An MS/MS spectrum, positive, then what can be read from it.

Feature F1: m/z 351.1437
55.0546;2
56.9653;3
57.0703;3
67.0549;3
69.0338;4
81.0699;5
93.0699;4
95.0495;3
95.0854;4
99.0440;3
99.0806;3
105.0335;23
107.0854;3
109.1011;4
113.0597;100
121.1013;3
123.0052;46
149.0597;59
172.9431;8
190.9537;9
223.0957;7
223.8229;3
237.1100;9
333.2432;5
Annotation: Ion C18H23O7+, likely [M+H]+ of C18H22O7; structure open. Class: Benzene and substituted derivatives. This scan alone may not settle the call. Confidence 0.79. Elutes at 5.2 min.
Structure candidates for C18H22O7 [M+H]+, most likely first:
C=C(C)C(=O)OCCOC(=O)CCOCCOC(=O)c1ccccc1 (in silico) (0.09)
C=C(C)C(=O)OCCOCCOCCOC(=O)C(=O)c1ccccc1 (0.06)
not listed (0.85)
Annotated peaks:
m/z 223.0957 C12H15O4+
m/z 149.0597 C9H9O2+
m/z 113.0597 C6H9O2+
m/z 109.1011 C8H13+
m/z 105.0335 C7H5O+
m/z 95.0854 C7H11+
m/z 93.0699 C7H9+
m/z 81.0699 C6H9+

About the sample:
Organism or sample type: Homo sapiens
MS platform: Q Exactive
Sample: method: C18 reverse phase, positive ESI, Q Exactive; clinical group: Staphylococcus aureus device infection; material: skin swab; treatment: bacteriophage therapy with antibiotics; extract: ethanol-water (1:1); time: day 26
Project: Bacteriophage
MassIVE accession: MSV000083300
